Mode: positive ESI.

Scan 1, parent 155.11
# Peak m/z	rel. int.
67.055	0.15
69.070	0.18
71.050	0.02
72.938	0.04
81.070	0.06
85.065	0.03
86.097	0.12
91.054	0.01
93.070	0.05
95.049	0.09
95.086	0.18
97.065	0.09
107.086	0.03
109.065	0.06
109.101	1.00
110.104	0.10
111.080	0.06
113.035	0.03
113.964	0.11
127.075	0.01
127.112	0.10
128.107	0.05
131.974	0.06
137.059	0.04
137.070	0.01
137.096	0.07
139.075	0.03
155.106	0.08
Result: No confident match or formula. Eluted at 11.6 min.

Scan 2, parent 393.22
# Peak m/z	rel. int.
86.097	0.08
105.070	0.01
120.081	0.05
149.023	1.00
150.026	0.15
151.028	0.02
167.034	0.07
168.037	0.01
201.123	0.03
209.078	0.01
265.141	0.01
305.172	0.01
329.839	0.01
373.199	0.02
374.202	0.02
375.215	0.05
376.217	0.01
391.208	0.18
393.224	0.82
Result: Low-mass fragments fit 120.081 C8H10N+, 86.097 C5H12N+. Eluted at 11.6 min.

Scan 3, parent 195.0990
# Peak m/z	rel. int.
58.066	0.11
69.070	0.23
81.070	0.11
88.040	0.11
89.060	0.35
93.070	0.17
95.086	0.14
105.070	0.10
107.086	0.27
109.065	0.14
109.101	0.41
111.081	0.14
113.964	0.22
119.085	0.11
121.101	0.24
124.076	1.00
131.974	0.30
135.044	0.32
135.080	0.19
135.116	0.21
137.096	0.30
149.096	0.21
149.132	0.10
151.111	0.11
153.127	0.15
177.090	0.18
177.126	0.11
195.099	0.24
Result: Low-mass fragments fit 111.081 C7H11O+, 109.101 C8H13+, 95.086 C7H11+, 89.060 C4H9O2+, 88.040 C3H6NO2+, 81.070 C6H9+, 69.070 C5H9+, 58.066 C3H8N+. Eluted at 11.6 min.

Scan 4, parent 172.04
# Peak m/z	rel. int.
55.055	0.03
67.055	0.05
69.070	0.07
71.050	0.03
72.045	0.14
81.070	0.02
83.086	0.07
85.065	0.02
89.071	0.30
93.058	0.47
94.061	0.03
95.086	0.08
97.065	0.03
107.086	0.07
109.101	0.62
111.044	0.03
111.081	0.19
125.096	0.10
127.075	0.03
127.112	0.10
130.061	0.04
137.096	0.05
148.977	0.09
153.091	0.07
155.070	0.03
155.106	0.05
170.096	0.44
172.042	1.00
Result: Unknown. Eluted at 11.5 min.

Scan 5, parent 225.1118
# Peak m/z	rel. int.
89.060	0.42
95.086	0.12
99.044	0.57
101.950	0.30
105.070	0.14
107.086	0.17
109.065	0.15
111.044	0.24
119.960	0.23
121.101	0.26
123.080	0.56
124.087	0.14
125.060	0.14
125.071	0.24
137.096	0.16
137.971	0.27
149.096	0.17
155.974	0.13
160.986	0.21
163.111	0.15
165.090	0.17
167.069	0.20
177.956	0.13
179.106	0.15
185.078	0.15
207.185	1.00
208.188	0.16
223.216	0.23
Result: Low-mass fragments fit 124.087 C6H10N3+, 121.101 C9H13+, 111.044 C6H7O2+, 109.065 C7H9O+, 107.086 C8H11+, 105.070 C8H9+, 99.044 C5H7O2+, 95.086 C7H11+, 89.060 C4H9O2+. Eluted at 11.6 min.

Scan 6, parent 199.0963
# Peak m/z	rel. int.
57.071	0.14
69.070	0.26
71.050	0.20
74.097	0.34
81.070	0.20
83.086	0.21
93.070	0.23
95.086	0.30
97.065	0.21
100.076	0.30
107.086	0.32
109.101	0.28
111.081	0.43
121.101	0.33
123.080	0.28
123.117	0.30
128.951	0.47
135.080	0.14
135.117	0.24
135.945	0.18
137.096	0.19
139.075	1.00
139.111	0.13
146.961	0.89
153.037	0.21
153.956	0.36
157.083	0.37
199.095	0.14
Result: Low-mass fragments fit 123.117 C9H15+, 123.080 C8H11O+, 121.101 C9H13+, 111.081 C7H11O+, 109.101 C8H13+, 107.086 C8H11+, 97.065 C6H9O+, 95.086 C7H11+, 93.070 C7H9+, 83.086 C6H11+, 81.070 C6H9+, 71.050 C4H7O+, 69.070 C5H9+, 57.071 C4H9+. Eluted at 11.6 min.

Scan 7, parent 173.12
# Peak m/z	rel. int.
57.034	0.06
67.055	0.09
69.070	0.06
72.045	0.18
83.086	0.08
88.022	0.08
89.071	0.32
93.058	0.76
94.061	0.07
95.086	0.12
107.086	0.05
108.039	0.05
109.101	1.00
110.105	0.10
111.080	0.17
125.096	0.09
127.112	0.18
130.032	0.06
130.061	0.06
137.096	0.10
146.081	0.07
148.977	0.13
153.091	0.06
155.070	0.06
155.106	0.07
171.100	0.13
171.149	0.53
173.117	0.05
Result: Low-mass fragments fit 107.086 C8H11+. Eluted at 11.5 min.

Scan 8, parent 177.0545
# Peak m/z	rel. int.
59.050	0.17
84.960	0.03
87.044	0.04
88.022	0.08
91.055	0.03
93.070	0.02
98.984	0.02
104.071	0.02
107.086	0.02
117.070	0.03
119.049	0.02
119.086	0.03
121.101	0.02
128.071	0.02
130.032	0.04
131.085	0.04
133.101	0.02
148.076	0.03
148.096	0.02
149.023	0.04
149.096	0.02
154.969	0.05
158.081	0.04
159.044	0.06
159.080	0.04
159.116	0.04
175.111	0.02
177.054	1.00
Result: Low-mass fragments fit 128.071 C6H10NO2+, 117.070 C9H9+, 104.071 C4H10NO2+, 93.070 C7H9+, 91.055 C7H7+, 87.044 C4H7O2+, 59.050 C3H7O+. Eluted at 11.6 min.

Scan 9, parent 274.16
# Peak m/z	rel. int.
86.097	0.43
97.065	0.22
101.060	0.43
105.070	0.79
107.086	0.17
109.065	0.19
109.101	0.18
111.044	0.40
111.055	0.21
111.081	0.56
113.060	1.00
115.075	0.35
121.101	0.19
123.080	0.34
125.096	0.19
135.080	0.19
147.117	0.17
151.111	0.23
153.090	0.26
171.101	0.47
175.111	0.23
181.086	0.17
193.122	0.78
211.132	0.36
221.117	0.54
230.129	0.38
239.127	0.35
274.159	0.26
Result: Low-mass fragments fit 125.096 C8H13O+, 121.101 C9H13+, 115.075 C6H11O2+, 113.060 C6H9O2+, 111.081 C7H11O+, 111.055 C5H7N2O+, 111.044 C6H7O2+, 109.101 C8H13+, 109.065 C7H9O+, 107.086 C8H11+, 101.060 C5H9O2+, 97.065 C6H9O+, 86.097 C5H12N+. Eluted at 11.5 min.

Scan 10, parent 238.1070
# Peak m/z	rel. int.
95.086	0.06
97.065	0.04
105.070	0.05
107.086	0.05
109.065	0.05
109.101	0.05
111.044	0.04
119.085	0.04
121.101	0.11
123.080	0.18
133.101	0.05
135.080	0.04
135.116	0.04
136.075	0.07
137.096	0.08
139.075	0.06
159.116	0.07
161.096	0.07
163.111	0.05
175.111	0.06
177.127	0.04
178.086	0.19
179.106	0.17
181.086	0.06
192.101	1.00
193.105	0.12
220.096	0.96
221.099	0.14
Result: Low-mass fragments fit 159.116 C12H15+, 133.101 C10H13+, 121.101 C9H13+, 107.086 C8H11+, 95.086 C7H11+. Eluted at 11.6 min.

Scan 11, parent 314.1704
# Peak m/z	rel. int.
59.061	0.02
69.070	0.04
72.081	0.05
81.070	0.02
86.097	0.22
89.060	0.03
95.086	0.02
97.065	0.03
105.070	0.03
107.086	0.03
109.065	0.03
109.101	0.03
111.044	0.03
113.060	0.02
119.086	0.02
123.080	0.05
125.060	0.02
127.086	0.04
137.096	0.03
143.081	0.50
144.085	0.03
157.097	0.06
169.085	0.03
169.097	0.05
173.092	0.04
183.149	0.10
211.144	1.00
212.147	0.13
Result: Low-mass fragments fit 143.081 C6H11N2O2+, 86.097 C5H12N+, 72.081 C4H10N+. Eluted at 11.6 min.

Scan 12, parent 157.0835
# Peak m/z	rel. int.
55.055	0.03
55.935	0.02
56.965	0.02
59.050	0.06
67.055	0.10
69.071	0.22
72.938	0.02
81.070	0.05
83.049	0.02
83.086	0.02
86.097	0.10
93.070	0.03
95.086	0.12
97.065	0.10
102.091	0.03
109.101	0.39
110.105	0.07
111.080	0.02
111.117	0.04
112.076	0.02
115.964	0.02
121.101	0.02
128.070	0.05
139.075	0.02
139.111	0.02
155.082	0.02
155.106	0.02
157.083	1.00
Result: Low-mass fragments fit 59.050 C3H7O+. Eluted at 11.6 min.

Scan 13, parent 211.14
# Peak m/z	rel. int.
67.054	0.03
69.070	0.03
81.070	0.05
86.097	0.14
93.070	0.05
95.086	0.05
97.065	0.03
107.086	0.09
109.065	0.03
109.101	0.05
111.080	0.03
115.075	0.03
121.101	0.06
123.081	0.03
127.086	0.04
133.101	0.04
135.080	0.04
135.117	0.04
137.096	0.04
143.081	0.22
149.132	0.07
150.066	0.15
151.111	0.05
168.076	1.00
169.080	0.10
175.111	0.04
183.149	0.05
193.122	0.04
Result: Low-mass fragments fit 149.132 C11H17+. Eluted at 11.7 min.

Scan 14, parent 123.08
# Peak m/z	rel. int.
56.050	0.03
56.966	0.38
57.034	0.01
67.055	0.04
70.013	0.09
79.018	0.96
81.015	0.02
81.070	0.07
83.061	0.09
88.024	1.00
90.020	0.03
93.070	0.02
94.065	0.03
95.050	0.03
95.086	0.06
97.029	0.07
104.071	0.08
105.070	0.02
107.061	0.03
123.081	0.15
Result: Low-mass fragments fit 95.086 C7H11+, 83.061 C4H7N2+, 81.070 C6H9+, 79.018 C5H3O+. Eluted at 11.6 min.

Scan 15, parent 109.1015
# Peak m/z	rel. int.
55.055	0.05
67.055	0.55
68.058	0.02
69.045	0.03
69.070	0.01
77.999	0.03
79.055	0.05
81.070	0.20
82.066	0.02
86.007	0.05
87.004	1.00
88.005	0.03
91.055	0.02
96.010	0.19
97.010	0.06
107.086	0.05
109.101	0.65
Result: Low-mass fragments fit 107.086 C8H11+, 81.070 C6H9+, 79.055 C6H7+, 67.055 C5H7+. Eluted at 11.6 min.

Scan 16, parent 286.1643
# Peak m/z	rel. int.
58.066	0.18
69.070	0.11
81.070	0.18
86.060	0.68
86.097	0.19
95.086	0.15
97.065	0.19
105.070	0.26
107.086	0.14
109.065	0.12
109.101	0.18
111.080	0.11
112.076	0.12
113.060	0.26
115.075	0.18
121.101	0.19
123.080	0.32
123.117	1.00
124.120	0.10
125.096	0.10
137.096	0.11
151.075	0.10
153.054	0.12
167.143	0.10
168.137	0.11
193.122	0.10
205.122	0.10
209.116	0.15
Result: Low-mass fragments fit 123.117 C9H15+, 121.101 C9H13+, 115.075 C6H11O2+, 113.060 C6H9O2+, 112.076 C6H10NO+, 109.101 C8H13+, 109.065 C7H9O+, 107.086 C8H11+, 105.070 C8H9+, 97.065 C6H9O+, 95.086 C7H11+, 86.097 C5H12N+, 86.060 C4H8NO+, 81.070 C6H9+, 69.070 C5H9+, 58.066 C3H8N+. Eluted at 11.5 min.

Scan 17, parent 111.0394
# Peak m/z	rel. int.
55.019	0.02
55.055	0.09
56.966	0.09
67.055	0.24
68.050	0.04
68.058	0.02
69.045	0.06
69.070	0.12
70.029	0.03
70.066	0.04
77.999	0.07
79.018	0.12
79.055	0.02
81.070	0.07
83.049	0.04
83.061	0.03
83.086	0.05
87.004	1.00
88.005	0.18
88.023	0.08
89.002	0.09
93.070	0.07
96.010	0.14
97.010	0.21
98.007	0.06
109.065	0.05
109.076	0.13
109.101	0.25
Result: No annotation. Eluted at 11.5 min.

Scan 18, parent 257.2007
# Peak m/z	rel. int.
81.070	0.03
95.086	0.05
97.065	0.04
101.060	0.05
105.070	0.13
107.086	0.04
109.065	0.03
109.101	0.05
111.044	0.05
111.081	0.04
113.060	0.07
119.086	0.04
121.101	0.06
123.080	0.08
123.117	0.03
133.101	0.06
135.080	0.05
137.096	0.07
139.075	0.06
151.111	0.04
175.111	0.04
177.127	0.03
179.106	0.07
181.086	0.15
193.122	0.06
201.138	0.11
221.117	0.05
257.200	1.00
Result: Low-mass fragments fit 133.101 C10H13+, 123.117 C9H15+, 121.101 C9H13+, 119.086 C9H11+, 109.101 C8H13+, 107.086 C8H11+, 105.070 C8H9+, 95.086 C7H11+, 81.070 C6H9+. Eluted at 11.6 min.

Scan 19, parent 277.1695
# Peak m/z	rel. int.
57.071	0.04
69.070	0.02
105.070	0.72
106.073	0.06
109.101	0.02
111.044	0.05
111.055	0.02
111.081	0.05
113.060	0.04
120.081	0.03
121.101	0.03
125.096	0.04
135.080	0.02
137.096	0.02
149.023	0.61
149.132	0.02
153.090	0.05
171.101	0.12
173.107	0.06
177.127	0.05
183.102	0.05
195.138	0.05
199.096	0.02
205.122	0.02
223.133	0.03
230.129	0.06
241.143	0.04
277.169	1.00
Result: Low-mass fragments fit 173.107 C11H13N2+, 111.081 C7H11O+, 105.070 C8H9+, 57.071 C4H9+. Eluted at 11.5 min.

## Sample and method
Sample origin: Nostoc punctiforme
MS platform: Q Exactive
Preparation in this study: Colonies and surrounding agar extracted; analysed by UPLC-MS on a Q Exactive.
Genotype: wild type
Extract: colony and surrounding agar
Strain: ATCC 29133 (PCC 73102)
Medium: BG110 agar (no nitrogen)
Title: Nostoc punctiforme ATCC 29133
MassIVE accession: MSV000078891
